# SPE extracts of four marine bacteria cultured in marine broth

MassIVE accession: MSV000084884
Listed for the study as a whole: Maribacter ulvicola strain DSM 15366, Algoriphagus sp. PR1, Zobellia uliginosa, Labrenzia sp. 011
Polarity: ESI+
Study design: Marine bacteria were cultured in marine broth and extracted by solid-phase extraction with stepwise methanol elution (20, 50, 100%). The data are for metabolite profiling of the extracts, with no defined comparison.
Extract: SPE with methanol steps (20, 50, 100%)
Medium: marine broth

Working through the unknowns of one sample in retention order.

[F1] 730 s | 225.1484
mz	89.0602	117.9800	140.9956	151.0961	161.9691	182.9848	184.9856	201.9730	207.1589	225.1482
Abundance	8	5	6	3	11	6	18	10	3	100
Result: Small ions: 89.0602 C4H9O2+. Possible markers: 89.0602 (polyethylene glycol unit).

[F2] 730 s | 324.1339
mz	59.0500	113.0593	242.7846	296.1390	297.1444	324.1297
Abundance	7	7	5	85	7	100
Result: Mass differences fit CO to 296.1390. Tentative formulas, best first: C18H18N3O3+, score 0.66. The first would be C18H17N3O3 as [M+H]+. If C18H18N3O3+: fragment formulas: 296.1390 C17H18N3O2+, 113.0593 C6H9O2+, 59.0500 C3H7O+.

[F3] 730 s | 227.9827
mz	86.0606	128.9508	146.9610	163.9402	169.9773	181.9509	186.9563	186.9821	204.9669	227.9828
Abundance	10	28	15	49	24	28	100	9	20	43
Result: Likely inorganic or metal-containing ion. (p = 0.80)

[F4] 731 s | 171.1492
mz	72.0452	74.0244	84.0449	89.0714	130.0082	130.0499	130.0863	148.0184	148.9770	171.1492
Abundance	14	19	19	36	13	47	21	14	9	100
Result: Ion formula probably C9H19N2O+. Possibly formed in the source.

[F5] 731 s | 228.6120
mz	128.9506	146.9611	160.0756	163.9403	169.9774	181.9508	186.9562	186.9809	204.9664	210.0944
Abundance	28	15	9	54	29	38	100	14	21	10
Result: Likely inorganic or metal-containing ion. (p = 0.65)

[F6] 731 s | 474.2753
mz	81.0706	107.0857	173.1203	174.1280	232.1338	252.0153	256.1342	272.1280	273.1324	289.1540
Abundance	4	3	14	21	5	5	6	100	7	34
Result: Ion formula probably C29H36N3O3+. (p = 0.64).
Assigned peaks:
173.1203 = C12H15N+•
174.1280 = C12H16N+
232.1338 = C14H18NO2+
256.1342 = C16H18NO2+
272.1280 = C16H18NO3+
289.1540 = C16H21N2O3+

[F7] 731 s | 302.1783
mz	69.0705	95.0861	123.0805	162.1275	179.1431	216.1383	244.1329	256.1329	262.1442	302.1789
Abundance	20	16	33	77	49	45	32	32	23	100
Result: Ion formula probably C15H28NO3S+. (p = 0.61).
Assigned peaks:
69.0705 = C5H9+
95.0861 = C7H11+
123.0805 = C8H11O+
162.1275 = C11H16N+
179.1431 = C12H19O+
216.1383 = C14H18NO+
302.1789 = C15H28NO3S+ (precursor)

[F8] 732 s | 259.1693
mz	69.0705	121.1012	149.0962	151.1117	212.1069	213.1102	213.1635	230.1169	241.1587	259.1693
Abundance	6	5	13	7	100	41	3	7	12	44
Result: Ion formula probably C17H23O2+. Some main peaks are unassigned, so the spectrum may be mixed.

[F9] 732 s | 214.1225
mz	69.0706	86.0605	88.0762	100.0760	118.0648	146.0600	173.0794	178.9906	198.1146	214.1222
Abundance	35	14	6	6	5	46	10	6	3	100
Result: Ion C14H16NO+, likely [M+H]+ of C14H15NO; structure open. (p = 0.85).
Chance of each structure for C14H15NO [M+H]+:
0.07 6-(3-methylbut-2-enyl)-1H-indole-3-carbaldehyde, CC(C)=CCc1ccc2c(C=O)c[nH]c2c1
0.05 1-(3-methylbut-2-enyl)indole-3-carbaldehyde, CC(C)=CCn1cc(C=O)c2ccccc21
0.04 2-(2-methyl-3-en-2-yl)-1H-indole-3-carbaldehyde, C=CC(C)(C)c1[nH]c2ccccc2c1C=O
0.84 something else
Assigned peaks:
69.0706 = C5H9+
86.0605 = C4H8NO+
88.0762 = C4H10NO+
100.0760 = C5H10NO+
118.0648 = C8H8N+
146.0600 = C9H8NO+
214.1222 = C14H16NO+ (precursor)

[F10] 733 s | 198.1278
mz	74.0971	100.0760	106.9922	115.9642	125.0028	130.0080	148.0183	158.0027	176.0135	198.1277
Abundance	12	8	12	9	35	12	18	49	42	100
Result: Small ions: 74.0971 C4H12N+.

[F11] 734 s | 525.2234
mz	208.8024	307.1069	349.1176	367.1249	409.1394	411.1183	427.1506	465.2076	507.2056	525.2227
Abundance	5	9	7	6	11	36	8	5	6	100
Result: Tentative formulas, best first: C28H33N2O8+, score 0.10.

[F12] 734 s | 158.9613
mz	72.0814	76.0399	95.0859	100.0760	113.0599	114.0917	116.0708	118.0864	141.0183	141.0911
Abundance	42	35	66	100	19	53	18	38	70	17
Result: No confident match or formula.

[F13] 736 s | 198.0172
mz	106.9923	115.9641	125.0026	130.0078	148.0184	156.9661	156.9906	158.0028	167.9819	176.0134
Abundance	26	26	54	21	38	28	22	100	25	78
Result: Unassigned.

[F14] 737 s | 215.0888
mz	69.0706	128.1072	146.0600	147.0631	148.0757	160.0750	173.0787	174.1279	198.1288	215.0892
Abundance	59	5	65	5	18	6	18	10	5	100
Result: Mass differences fit C2H2O to 173.0787. Small ions: 69.0706 C5H9+.

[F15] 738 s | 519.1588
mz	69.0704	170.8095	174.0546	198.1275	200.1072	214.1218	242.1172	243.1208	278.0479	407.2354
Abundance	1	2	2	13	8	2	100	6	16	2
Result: Tentative formulas, best first: C22H28N2NaO11+, score 0.19.

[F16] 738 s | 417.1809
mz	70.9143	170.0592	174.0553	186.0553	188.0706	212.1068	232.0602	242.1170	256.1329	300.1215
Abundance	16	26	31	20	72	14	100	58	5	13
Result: Ion C25H25N2O4+, likely [M+H]+ of C25H24N2O4; structure open. (p = 0.72).
Assigned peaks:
170.0592 = C11H8NO+
174.0553 = C10H8NO2+
186.0553 = C11H8NO2+
188.0706 = C11H10NO2+
212.1068 = C14H14NO+
232.0602 = C12H10NO4+
242.1170 = C15H16NO2+
256.1329 = C16H18NO2+
300.1215 = C17H18NO4+

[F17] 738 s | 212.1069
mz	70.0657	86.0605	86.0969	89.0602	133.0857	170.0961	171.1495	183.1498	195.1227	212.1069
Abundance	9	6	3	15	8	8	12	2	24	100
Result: The ion is C14H14NO+. Possibly formed in the source.

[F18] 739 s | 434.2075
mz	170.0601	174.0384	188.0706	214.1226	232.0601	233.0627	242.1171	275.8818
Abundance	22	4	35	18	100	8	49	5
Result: Ion formula probably C25H28N3O4+. (p = 0.77).
Assigned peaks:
170.0601 = C11H8NO+
188.0706 = C11H10NO2+
214.1226 = C14H16NO+
232.0601 = C12H10NO4+
242.1171 = C15H16NO2+

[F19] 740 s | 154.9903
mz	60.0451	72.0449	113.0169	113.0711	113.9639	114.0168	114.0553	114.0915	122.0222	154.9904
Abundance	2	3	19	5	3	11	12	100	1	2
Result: No annotation.

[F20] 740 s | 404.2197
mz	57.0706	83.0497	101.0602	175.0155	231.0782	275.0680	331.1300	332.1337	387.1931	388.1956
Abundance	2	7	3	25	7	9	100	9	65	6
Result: Likely metal adduct ion. (p = 0.57)

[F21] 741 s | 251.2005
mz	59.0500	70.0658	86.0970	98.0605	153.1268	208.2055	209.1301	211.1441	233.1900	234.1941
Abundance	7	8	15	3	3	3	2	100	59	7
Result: Mass differences fit H2O to 233.1900. Small ions: 86.0970 C5H12N+, 59.0500 C3H7O+. Possible markers: 86.0970 (leucine or isoleucine immonium).

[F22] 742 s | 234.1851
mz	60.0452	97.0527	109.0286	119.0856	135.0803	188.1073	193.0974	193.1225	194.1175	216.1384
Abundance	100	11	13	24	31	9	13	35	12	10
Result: Ion C15H24NO+, likely [M+H]+ of C15H23NO; structure open. (p = 0.76).
Assigned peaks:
60.0452 = C2H6NO+
119.0856 = C9H11+
135.0803 = C9H11O+

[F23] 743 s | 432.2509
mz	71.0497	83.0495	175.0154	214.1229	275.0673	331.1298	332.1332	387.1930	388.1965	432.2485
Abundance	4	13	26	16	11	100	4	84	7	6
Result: Mass differences fit C2H7N to 387.1930. Small ions: 83.0495 C5H7O+. Tentative formulas, best first: C21H39NO6P+, score 0.46.

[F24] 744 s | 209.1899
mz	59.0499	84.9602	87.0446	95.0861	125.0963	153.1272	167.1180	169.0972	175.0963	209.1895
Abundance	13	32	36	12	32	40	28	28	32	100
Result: Ion C14H25O+, likely [M+H]+ of C14H24O; structure open.

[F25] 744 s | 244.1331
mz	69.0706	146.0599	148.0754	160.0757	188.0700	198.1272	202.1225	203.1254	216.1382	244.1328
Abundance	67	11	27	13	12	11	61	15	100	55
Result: Ion C15H18NO2+, likely [M+H]+ of C15H17NO2; structure open. (p = 0.71).
Assigned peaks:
69.0706 = C5H9+
146.0599 = C9H8NO+
148.0754 = C9H10NO+
160.0757 = C10H10NO+
188.0700 = C11H10NO2+
198.1272 = C14H16N+
202.1225 = C13H16NO+
216.1382 = C14H18NO+
244.1328 = C15H18NO2+ (precursor)

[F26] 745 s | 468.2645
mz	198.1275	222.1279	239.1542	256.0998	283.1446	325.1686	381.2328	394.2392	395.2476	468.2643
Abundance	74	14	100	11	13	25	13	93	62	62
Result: Tentative formulas, best first: C30H34N3O2+, score 0.49.

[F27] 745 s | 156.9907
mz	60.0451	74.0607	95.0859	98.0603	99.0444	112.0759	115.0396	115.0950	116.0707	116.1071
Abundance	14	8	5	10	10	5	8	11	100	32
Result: No annotation.

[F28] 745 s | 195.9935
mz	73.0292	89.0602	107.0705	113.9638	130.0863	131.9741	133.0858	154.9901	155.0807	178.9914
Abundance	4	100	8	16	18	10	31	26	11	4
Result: No confident match or formula.

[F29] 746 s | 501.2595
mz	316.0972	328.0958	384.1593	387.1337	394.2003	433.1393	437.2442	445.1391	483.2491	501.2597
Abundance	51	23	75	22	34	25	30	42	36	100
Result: Mass differences fit H2O to 483.2491, CH2O2 + H2O to 437.2442.

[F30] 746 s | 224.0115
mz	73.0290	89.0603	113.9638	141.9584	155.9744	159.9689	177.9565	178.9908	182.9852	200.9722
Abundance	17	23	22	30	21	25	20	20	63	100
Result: Likely inorganic or metal-containing ion. (p = 0.80)

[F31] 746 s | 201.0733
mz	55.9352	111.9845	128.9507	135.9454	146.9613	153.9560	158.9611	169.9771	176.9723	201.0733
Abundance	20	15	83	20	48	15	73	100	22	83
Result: Likely inorganic or metal-containing ion. (p = 0.80)

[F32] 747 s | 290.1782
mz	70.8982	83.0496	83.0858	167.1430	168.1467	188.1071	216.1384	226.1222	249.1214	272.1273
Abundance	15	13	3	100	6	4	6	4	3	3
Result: Small ions: 83.0496 C5H7O+. Tentative formulas, best first: C14H28NO3S+, score 0.50.

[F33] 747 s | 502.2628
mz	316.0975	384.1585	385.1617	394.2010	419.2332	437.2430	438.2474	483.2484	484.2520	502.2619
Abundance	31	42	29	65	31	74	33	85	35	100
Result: No confident match or formula.

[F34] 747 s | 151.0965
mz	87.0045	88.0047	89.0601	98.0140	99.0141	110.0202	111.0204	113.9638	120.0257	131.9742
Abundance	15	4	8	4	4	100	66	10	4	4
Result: Ion formula probably C6H15O4+. Some main peaks are unassigned, so the spectrum may be mixed.
